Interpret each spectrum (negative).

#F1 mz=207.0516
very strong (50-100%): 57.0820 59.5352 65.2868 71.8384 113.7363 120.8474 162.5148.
Ion formula probably C7H11O7-. A better scan would help confirm this. Much of the strong signal is not assigned to this ion. tR 715 s. CE 53.

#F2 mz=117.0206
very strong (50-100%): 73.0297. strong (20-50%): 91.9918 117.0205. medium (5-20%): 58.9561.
Ion formula probably C5HN4-. Another ion of the same compound would help confirm this. tR 715 s. CE 53.

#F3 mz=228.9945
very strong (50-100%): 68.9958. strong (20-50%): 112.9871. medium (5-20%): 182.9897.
Ion formula probably C4H3F6O4-. Estimated probability 0.84. tR 718 s. CE 53.
Peak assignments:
- 182.9897 C3HF6O2- loss of CH2O2
- 68.9958 CF3-

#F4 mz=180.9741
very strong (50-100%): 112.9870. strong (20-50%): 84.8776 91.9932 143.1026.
Likely inorganic or metal-containing ion. Estimated probability 0.65. tR 718 s. CE 53.

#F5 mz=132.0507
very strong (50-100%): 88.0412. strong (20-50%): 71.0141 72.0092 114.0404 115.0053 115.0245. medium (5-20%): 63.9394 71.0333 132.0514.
Losses from the precursor: NH3 to 115.0245. The spectrum may be mixed. tR 721 s. CE 53.

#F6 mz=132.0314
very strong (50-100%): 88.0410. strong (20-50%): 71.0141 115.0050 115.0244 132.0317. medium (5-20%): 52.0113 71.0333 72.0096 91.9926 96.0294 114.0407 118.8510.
Losses from the precursor: CO2 to 88.0410. Small ions: 72.0096 C2H2NO2-, 71.0141 C3H3O2-. The spectrum may be mixed. tR 721 s. CE 53.

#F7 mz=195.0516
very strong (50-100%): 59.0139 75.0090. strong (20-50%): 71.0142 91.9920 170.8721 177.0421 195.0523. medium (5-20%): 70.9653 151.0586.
[M-H]- of C6H12O7; probably Gluconic acid, O=C(O)C(O)C(O)C(O)C(O)CO or a near isomer. Estimated probability 0.79. tR 722 s. CE 53.
Chance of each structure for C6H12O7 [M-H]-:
- Gluconic acid, O=C(O)C(O)C(O)C(O)C(O)CO 0.79
- other 0.21
Peak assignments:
- 195.0523 C6H11O7- precursor
- 75.0090 C2H3O3-
- 71.0142 C3H3O2-
- 59.0139 C2H3O2-

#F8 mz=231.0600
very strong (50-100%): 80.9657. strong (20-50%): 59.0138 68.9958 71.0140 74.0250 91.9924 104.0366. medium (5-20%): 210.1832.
Small ions: 74.0250 C2H4NO2-, 71.0140 C3H3O2-, 59.0138 C2H3O2-. tR 722 s. CE 53.

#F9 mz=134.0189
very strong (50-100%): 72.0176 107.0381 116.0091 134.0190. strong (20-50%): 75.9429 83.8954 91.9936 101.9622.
Ion formula probably C5HN4O-. What was isolated is the M+1 isotope of that ion. tR 725 s. CE 53.

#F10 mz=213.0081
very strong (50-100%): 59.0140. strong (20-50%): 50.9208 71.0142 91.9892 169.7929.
Small ions: 71.0142 C3H3O2-, 59.0140 C2H3O2-. tR 725 s. CE 53.

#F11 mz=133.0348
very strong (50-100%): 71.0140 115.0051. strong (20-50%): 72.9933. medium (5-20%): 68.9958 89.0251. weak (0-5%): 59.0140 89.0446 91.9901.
Small ions: 71.0140 C3H3O2-. The spectrum may be mixed. tR 728 s. CE 53.

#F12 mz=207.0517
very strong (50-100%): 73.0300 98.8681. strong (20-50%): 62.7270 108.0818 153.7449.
Ion formula C7H11O7-; adduct and structure open. A better scan would help confirm this. Much of the strong signal is not assigned to this ion. tR 731 s. CE 53.

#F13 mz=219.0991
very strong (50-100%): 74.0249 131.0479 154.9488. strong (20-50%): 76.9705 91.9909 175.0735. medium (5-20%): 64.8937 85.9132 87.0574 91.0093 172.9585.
[M-H]- of C8H16N2O5; a weak lead is threonyl-threonine, CC(O)C(N)C(=O)NC(C(=O)O)C(C)O or something close to it. Much of the strong signal is not assigned to this ion. tR 731 s. CE 53.

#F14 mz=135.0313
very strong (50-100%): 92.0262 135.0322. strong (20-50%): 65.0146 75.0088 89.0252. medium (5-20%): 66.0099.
Ion formula C5H3N4O-; adduct and structure open. A better scan would help confirm this. Estimated probability 0.98. tR 735 s. CE 53.
Peak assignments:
- 135.0322 C5H3N4O- precursor
- 92.0262 C4H2N3- loss of HNCO
- 65.0146 C3HN2- loss of C2H2N2O

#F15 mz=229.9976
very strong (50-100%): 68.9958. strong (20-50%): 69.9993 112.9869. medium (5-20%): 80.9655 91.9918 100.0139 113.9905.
Ion formula probably C4H3F6O4-. What was isolated is the M+1 isotope of that ion. Estimated probability 0.83. tR 737 s. CE 53.

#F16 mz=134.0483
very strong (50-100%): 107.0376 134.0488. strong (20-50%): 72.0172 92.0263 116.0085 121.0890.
Ion formula probably C3H9N3OP-. May be an in-source fragment. Estimated probability 0.57. tR 738 s. CE 53.
Peak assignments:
- 134.0488 C3H9N3OP- precursor
- 107.0376 C2H8N2OP- loss of HCN
- 92.0263 C2H7NOP- loss of CH2N2

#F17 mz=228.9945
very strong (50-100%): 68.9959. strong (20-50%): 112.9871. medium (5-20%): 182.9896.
Ion formula probably C4H3F6O4-. Estimated probability 0.84. tR 740 s. CE 53.
Peak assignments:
- 182.9896 C3HF6O2- loss of CH2O2
- 68.9959 CF3-

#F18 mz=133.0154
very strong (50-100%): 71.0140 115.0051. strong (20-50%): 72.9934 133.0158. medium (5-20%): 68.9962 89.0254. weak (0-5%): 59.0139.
Ion formula probably C5HN4O-. A better scan would help confirm this. tR 740 s. CE 53.

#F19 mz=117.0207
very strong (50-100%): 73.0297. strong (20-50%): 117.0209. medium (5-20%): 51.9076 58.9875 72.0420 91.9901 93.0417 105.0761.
Ion formula probably C5HN4-. Another ion of the same compound would help confirm this. tR 741 s. CE 53.

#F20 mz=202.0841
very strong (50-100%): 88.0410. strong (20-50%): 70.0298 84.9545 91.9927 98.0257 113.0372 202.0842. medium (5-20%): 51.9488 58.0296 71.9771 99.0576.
Small ions: 70.0298 C3H4NO-, 58.0296 C2H4NO-. tR 741 s. CE 53.

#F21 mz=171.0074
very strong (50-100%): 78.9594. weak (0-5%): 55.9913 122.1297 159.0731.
Likely inorganic or metal-containing ion. Estimated probability 0.65. tR 744 s. CE 53.

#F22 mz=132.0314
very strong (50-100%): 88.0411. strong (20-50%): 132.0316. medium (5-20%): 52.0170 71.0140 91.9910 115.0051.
Losses from the precursor: NH3 to 115.0051, CO2 to 88.0411. Small ions: 71.0140 C3H3O2-. tR 747 s. CE 53.

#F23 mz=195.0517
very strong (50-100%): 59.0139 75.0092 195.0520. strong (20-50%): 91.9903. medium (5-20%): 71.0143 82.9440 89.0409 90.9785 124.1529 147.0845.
[M-H]- of C6H12O7; a weak lead is Gluconic acid, O=C(O)C(O)C(O)C(O)C(O)CO or something close to it. Estimated probability 0.65. tR 747 s. CE 53.
Chance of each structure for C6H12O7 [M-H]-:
- Gluconic acid, O=C(O)C(O)C(O)C(O)C(O)CO 0.16
- 1,3,4,5,6,6-hexahydroxyhexan-2-one, O=C(CO)C(O)C(O)C(O)C(O)O 0.04
- 6-(hydroxymethyl)oxane-2,2,3,4,5-pentol, OCC1OC(O)(O)C(O)C(O)C1O 0.03
- other 0.77
Peak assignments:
- 195.0520 C6H11O7- precursor
- 75.0092 C2H3O3-
- 71.0143 C3H3O2-
- 59.0139 C2H3O2-

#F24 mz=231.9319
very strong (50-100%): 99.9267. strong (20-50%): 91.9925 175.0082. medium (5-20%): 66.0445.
Likely inorganic or metal-containing ion. A better scan would help confirm this. Estimated probability 0.78. tR 747 s. CE 53.

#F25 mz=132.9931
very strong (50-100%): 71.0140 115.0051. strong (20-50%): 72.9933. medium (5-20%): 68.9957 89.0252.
Small ions: 71.0140 C3H3O2-. The spectrum may be mixed. tR 748 s. CE 53.

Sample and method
Source: Mus musculus
Acquired on: Thermo Q Exactive Orbitrap
Preparation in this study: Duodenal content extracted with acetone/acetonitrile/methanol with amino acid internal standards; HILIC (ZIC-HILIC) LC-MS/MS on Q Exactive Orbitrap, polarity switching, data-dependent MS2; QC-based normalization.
Treatment: intracerebroventricular leptin
Material: duodenum intestinal content
Time: 4 h after injection
Dose: 3 µg per mouse
Sample: sample source: Intestinal content
Project: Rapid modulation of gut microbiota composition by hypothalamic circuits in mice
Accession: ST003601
